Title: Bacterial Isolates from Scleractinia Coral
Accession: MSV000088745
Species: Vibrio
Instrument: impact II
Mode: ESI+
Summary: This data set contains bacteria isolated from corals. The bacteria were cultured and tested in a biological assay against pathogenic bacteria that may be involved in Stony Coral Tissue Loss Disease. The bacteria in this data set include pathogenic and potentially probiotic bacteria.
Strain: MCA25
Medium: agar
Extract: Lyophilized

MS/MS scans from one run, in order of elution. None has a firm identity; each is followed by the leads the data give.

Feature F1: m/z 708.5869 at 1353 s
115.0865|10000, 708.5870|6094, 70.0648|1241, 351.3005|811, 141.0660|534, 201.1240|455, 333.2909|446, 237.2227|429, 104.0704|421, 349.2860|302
Low-mass fragments fit 115.0865 C5H11N2O+, 70.0648 C4H8N+. Tentative formulas, best first: C41H78N3O6+ (score 0.08, explains 100%).

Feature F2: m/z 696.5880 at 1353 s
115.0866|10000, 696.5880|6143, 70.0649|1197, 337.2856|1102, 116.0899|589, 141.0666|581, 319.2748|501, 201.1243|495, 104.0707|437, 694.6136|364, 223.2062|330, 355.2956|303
Tentative composition C40H78N3O6+. Confidence 0.64.
Peak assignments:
  696.5880 precursor
  337.2856 C20H37N2O2+
  319.2748 C20H35N2O+
  201.1243 C9H17N2O3+
  141.0666 C6H9N2O2+
  115.0866 C5H11N2O+
  104.0707 C4H10NO2+
  70.0649 C4H8N+

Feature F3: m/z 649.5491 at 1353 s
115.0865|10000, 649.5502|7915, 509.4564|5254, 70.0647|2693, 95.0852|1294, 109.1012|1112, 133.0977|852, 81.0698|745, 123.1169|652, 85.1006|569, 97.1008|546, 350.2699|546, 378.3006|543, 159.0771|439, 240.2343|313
C39H73N2O5+; most likely C39H72N2O5 as [M+H]+. No structure assigned. Confidence 0.91.
Peak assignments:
  649.5502 precursor
  509.4564 C32H61O4+
  378.3006 C23H40NO3+
  350.2699 C21H36NO3+
  159.0771 C6H11N2O3+
  133.0977 C5H13N2O2+
  123.1169 C9H15+
  115.0865 C5H11N2O+
  109.1012 C8H13+
  97.1008 C7H13+
  95.0852 C7H11+
  85.1006 C6H13+
  81.0698 C6H9+
  70.0647 C4H8N+
Candidates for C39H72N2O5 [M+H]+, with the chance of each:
  CCCCCCC=CCCCCCCCC(=O)OC(C=CCCCCCCCC)CCCCCCC(=O)NC(CCCN)C(=O)O, p=6%
  CCCCCC=CCC=CCCCCCCCC(=O)OC(CCCCCCCC)CCCCCCC(=O)NC(CCCN)C(=O)O, p=6%
  something else, p=88%

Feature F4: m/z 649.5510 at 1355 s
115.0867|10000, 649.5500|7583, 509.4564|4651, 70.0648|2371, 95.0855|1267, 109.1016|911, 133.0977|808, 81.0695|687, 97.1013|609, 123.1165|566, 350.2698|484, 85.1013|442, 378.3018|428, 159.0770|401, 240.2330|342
C39H73N2O5+; most likely C39H72N2O5 as [M+H]+. No structure assigned. Confidence 0.91.
Peak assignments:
  649.5500 precursor
  509.4564 C32H61O4+
  378.3018 C23H40NO3+
  350.2698 C21H36NO3+
  159.0770 C6H11N2O3+
  133.0977 C5H13N2O2+
  123.1165 C9H15+
  115.0867 C5H11N2O+
  109.1016 C8H13+
  97.1013 C7H13+
  95.0855 C7H11+
  85.1013 C6H13+
  81.0695 C6H9+
  70.0648 C4H8N+
Candidates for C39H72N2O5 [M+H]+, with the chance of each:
  CCCCCCC=CCCCCCCCC(=O)OC(C=CCCCCCCCC)CCCCCCC(=O)NC(CCCN)C(=O)O, p=6%
  CCCCCC=CCC=CCCCCCCCC(=O)OC(CCCCCCCC)CCCCCCC(=O)NC(CCCN)C(=O)O, p=6%
  something else, p=88%

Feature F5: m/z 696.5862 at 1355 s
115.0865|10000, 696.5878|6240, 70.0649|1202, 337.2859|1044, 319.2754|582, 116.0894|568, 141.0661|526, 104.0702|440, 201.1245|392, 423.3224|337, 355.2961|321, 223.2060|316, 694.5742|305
Tentative composition C40H78N3O6+. Confidence 0.64.
Peak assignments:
  696.5878 precursor
  319.2754 C20H35N2O+
  141.0661 C6H9N2O2+
  115.0865 C5H11N2O+
  104.0702 C4H10NO2+
  70.0649 C4H8N+

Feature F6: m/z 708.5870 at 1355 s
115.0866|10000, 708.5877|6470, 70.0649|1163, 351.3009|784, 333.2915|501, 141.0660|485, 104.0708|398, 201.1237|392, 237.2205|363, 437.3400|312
Low-mass fragments fit 115.0866 C5H11N2O+, 70.0649 C4H8N+. Tentative formulas, best first: C41H78N3O6+ (score 0.10, explains 100%).

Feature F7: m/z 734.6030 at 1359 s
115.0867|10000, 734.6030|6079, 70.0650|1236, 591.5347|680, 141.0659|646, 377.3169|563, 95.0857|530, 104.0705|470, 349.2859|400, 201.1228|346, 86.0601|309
Low-mass fragments fit 115.0867 C5H11N2O+, 95.0857 C7H11+, 70.0650 C4H8N+. Tentative formulas, best first: C43H80N3O6+ (score 0.10, explains 100%).

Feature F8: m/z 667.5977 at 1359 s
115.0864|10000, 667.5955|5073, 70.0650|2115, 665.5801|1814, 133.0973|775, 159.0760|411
Tentatively 5-amino-2-(8-icosanoyloxypentadecanoylamino)pentanoic acid, CCCCCCCCCCCCCCCCCCCC(=O)OC(CCCCCCC)CCCCCCC(=O)NC(CCCN)C(=O)O or a related isomer (C40H78N2O5, [M+H]+). Confidence 0.53.
Peak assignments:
  667.5955 precursor
  159.0760 C6H11N2O3+
  133.0973 C5H13N2O2+
  115.0864 C5H11N2O+
  70.0650 C4H8N+
Candidates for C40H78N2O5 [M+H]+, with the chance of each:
  CCCCCCCCCCCCCCCCCCC(=O)OC(CCCCCCCC)CCCCCCC(=O)NC(CCCN)C(=O)O, p=12%
  5-amino-2-(8-icosanoyloxypentadecanoylamino)pentanoic acid, CCCCCCCCCCCCCCCCCCCC(=O)OC(CCCCCCC)CCCCCCC(=O)NC(CCCN)C(=O)O, p=4%
  5-amino-2-(9-undecanoyloxytetracosanoylamino)pentanoic acid, CCCCCCCCCCCCCCCC(CCCCCCCC(=O)NC(CCCN)C(=O)O)OC(=O)CCCCCCCCCC, p=4%
  CCCCCCCCCCCCCCCCC(=O)OC(CCCCCCCCCCCCCCC)CC(=O)NC(CCCN)C(=O)O (in silico), p=3%
  something else, p=77%

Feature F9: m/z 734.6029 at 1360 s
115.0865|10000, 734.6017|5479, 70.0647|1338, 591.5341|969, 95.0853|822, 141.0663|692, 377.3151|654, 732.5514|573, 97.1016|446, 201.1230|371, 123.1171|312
Low-mass fragments fit 115.0865 C5H11N2O+, 95.0853 C7H11+, 70.0647 C4H8N+. Tentative formulas, best first: C43H80N3O6+ (score 0.08, explains 93%).

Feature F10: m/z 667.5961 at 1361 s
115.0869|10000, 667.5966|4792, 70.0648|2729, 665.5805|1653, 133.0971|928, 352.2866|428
Tentatively 5-amino-2-(8-icosanoyloxypentadecanoylamino)pentanoic acid, CCCCCCCCCCCCCCCCCCCC(=O)OC(CCCCCCC)CCCCCCC(=O)NC(CCCN)C(=O)O or a related isomer (C40H78N2O5, [M+H]+). Confidence 0.53.
Peak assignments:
  667.5966 precursor
  133.0971 C5H13N2O2+
  115.0869 C5H11N2O+
  70.0648 C4H8N+
Candidates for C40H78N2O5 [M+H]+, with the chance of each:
  CCCCCCCCCCCCCCCCCCC(=O)OC(CCCCCCCC)CCCCCCC(=O)NC(CCCN)C(=O)O, p=12%
  5-amino-2-(8-icosanoyloxypentadecanoylamino)pentanoic acid, CCCCCCCCCCCCCCCCCCCC(=O)OC(CCCCCCC)CCCCCCC(=O)NC(CCCN)C(=O)O, p=4%
  5-amino-2-(9-undecanoyloxytetracosanoylamino)pentanoic acid, CCCCCCCCCCCCCCCC(CCCCCCCC(=O)NC(CCCN)C(=O)O)OC(=O)CCCCCCCCCC, p=4%
  CCCCCCCCCCCCCCCCC(=O)OC(CCCCCCCCCCCCCCC)CC(=O)NC(CCCN)C(=O)O (in silico), p=3%
  something else, p=77%

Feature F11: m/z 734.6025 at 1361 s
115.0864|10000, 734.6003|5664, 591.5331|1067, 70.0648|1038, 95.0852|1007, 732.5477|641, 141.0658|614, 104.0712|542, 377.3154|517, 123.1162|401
Low-mass fragments fit 115.0864 C5H11N2O+, 104.0712 C4H10NO2+, 95.0852 C7H11+, 70.0648 C4H8N+.

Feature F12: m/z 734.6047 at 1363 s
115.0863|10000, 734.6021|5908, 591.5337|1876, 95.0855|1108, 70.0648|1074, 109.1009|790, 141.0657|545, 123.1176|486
Low-mass fragments fit 115.0863 C5H11N2O+, 109.1009 C8H13+, 95.0855 C7H11+, 70.0648 C4H8N+. Tentative formulas, best first: C43H80N3O6+ (score 0.10, explains 100%).

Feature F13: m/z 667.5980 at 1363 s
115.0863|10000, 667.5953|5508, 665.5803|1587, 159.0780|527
Tentatively 5-amino-2-(9-decanoyloxypentacosanoylamino)pentanoic acid, CCCCCCCCCCCCCCCCC(CCCCCCCC(=O)NC(CCCN)C(=O)O)OC(=O)CCCCCCCCC or a related isomer (C40H78N2O5, [M+H]+). Confidence 0.51.
Peak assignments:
  667.5953 precursor
  115.0863 C5H11N2O+
Candidates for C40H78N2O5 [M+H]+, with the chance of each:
  5-amino-2-(9-undecanoyloxytetracosanoylamino)pentanoic acid, CCCCCCCCCCCCCCCC(CCCCCCCC(=O)NC(CCCN)C(=O)O)OC(=O)CCCCCCCCCC, p=24%
  5-amino-2-(9-decanoyloxypentacosanoylamino)pentanoic acid, CCCCCCCCCCCCCCCCC(CCCCCCCC(=O)NC(CCCN)C(=O)O)OC(=O)CCCCCCCCC, p=9%
  5-amino-2-(9-dodecanoyloxytricosanoylamino)pentanoic acid, CCCCCCCCCCCCCCC(CCCCCCCC(=O)NC(CCCN)C(=O)O)OC(=O)CCCCCCCCCCC, p=8%
  5-amino-2-(9-tridecanoyloxydocosanoylamino)pentanoic acid, CCCCCCCCCCCCCC(CCCCCCCC(=O)NC(CCCN)C(=O)O)OC(=O)CCCCCCCCCCCC, p=5%
  CCCCCCCCCCCCCC(=O)OC(CCCCCCCCCCCC)CCCCCCCC(=O)NC(CCCN)C(=O)O, p=5%
  something else, p=49%

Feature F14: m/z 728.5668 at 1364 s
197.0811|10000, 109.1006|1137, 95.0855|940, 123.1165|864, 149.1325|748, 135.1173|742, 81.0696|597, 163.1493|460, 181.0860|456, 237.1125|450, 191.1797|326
Tentative formulas, best first: C41H78NO9+ (score 0.57, explains 94%). If right, neutral C41H77NO9, [M+H]+. Assuming C41H78NO9+: main product ions: 237.1125 C13H17O4+, 197.0811 C10H13O4+, 181.0860 C10H13O3+, 149.1325 C11H17+, 135.1173 C10H15+, 123.1165 C9H15+, 109.1006 C8H13+, 95.0855 C7H11+, 81.0696 C6H9+.

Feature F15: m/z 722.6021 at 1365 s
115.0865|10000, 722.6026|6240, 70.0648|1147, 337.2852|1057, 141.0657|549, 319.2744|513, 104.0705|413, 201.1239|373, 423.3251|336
Low-mass fragments fit 115.0865 C5H11N2O+, 70.0648 C4H8N+.

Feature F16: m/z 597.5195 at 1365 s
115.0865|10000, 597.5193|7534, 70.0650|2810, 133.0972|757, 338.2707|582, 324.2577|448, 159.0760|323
C35H69N2O5+; most likely C35H68N2O5 as [M+H]+. No structure assigned. Confidence 0.96.
Peak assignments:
  597.5193 precursor
  338.2707 C20H36NO3+
  133.0972 C5H13N2O2+
  115.0865 C5H11N2O+
  70.0650 C4H8N+
Candidates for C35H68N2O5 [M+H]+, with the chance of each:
  CCCCCCCCCCCCC(CC(=O)NC(CCCN)C(=O)O)OC(=O)CCCCCCCCCCCC(C)C (in silico), p=10%
  CC(C)CCCCCCCCCCCC(=O)OC(CCCCCCCCCC(C)C)CC(=O)NC(CCCN)C(=O)O (in silico), p=5%
  CCCCCCCCCCCCCCC(=O)OC(CCCCCCC)CCCCCCC(=O)NC(CCCN)C(=O)O, p=3%
  5-amino-2-(9-undecanoyloxynonadecanoylamino)pentanoic acid, CCCCCCCCCCC(=O)OC(CCCCCCCCCC)CCCCCCCC(=O)NC(CCCN)C(=O)O, p=3%
  something else, p=79%

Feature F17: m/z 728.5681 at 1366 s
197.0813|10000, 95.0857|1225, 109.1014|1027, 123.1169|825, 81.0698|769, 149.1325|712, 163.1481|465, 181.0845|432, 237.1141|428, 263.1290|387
Tentative formulas, best first: C41H78NO9+ (score 0.52, explains 100%). If right, neutral C41H77NO9, [M+H]+. Assuming C41H78NO9+: main product ions: 197.0813 C10H13O4+, 181.0845 C10H13O3+, 163.1481 C12H19+, 149.1325 C11H17+, 123.1169 C9H15+, 109.1014 C8H13+, 95.0857 C7H11+, 81.0698 C6H9+.

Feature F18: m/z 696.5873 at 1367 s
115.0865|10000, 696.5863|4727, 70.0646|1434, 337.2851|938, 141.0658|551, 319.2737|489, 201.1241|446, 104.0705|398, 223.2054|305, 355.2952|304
Tentative composition C40H78N3O6+. Confidence 0.64.
Peak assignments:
  696.5863 precursor
  337.2851 C20H37N2O2+
  319.2737 C20H35N2O+
  201.1241 C9H17N2O3+
  141.0658 C6H9N2O2+
  115.0865 C5H11N2O+
  70.0646 C4H8N+

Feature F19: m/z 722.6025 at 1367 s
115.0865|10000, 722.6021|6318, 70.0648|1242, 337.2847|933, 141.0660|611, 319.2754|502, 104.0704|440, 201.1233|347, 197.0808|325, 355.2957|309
Low-mass fragments fit 115.0865 C5H11N2O+, 70.0648 C4H8N+.

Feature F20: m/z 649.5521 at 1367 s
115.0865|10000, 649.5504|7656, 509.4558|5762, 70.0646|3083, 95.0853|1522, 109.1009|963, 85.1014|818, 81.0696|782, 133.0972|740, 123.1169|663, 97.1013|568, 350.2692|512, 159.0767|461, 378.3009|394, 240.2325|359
C39H73N2O5+; most likely C39H72N2O5 as [M+H]+. No structure assigned. Confidence 0.90.
Peak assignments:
  649.5504 precursor
  509.4558 C32H61O4+
  350.2692 C21H36NO3+
  159.0767 C6H11N2O3+
  133.0972 C5H13N2O2+
  123.1169 C9H15+
  115.0865 C5H11N2O+
  109.1009 C8H13+
  97.1013 C7H13+
  95.0853 C7H11+
  85.1014 C6H13+
  81.0696 C6H9+
  70.0646 C4H8N+
Candidates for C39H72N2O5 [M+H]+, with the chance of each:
  CCCCCCC=CCCCCCCCC(=O)OC(C=CCCCCCCCC)CCCCCCC(=O)NC(CCCN)C(=O)O, p=6%
  CCCCCC=CCC=CCCCCCCCC(=O)OC(CCCCCCCC)CCCCCCC(=O)NC(CCCN)C(=O)O, p=6%
  something else, p=88%

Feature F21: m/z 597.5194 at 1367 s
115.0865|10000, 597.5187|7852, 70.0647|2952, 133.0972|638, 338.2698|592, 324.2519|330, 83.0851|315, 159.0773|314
Tentatively 5-amino-2-(9-undecanoyloxynonadecanoylamino)pentanoic acid, CCCCCCCCCCC(=O)OC(CCCCCCCCCC)CCCCCCCC(=O)NC(CCCN)C(=O)O or a related isomer (C35H68N2O5, [M+H]+). Likely class: Carboxylic acids and derivatives. Confidence 0.53.
Peak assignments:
  597.5187 precursor
  338.2698 C20H36NO3+
  133.0972 C5H13N2O2+
  115.0865 C5H11N2O+
  70.0647 C4H8N+

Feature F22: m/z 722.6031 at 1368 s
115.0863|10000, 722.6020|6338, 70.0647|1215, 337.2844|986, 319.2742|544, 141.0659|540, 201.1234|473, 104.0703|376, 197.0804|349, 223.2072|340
Low-mass fragments fit 115.0863 C5H11N2O+, 70.0647 C4H8N+. Tentative formulas, best first: C42H80N3O6+ (score 0.08, explains 95%).

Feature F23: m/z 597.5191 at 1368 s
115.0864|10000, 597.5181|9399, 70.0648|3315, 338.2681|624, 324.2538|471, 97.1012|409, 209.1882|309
Tentatively 5-amino-2-(9-undecanoyloxynonadecanoylamino)pentanoic acid, CCCCCCCCCCC(=O)OC(CCCCCCCCCC)CCCCCCCC(=O)NC(CCCN)C(=O)O or a related isomer (C35H68N2O5, [M+H]+). Confidence 0.52.
Peak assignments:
  597.5181 precursor
  338.2681 C20H36NO3+
  324.2538 C19H34NO3+
  115.0864 C5H11N2O+
  97.1012 C7H13+
  70.0648 C4H8N+

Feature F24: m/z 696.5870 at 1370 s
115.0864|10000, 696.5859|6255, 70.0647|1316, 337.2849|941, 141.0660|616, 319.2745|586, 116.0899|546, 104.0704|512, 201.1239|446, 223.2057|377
Tentative composition C40H78N3O6+. Confidence 0.64.
Peak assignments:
  696.5859 precursor
  337.2849 C20H37N2O2+
  319.2745 C20H35N2O+
  201.1239 C9H17N2O3+
  141.0660 C6H9N2O2+
  115.0864 C5H11N2O+
  104.0704 C4H10NO2+
  70.0647 C4H8N+

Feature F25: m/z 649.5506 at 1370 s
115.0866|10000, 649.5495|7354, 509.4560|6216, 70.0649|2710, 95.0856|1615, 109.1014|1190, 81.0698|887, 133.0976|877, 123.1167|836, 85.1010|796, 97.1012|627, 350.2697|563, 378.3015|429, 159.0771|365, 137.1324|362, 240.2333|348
C39H73N2O5+; most likely C39H72N2O5 as [M+H]+. No structure assigned. Confidence 0.90.
Peak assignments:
  649.5495 precursor
  509.4560 C32H61O4+
  378.3015 C23H40NO3+
  350.2697 C21H36NO3+
  133.0976 C5H13N2O2+
  123.1167 C9H15+
  115.0866 C5H11N2O+
  109.1014 C8H13+
  97.1012 C7H13+
  95.0856 C7H11+
  85.1010 C6H13+
  81.0698 C6H9+
  70.0649 C4H8N+
Candidates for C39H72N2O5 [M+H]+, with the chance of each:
  CCCCCCC=CCCCCCCCC(=O)OC(C=CCCCCCCCC)CCCCCCC(=O)NC(CCCN)C(=O)O, p=6%
  CCCCCC=CCC=CCCCCCCCC(=O)OC(CCCCCCCC)CCCCCCC(=O)NC(CCCN)C(=O)O, p=6%
  something else, p=88%
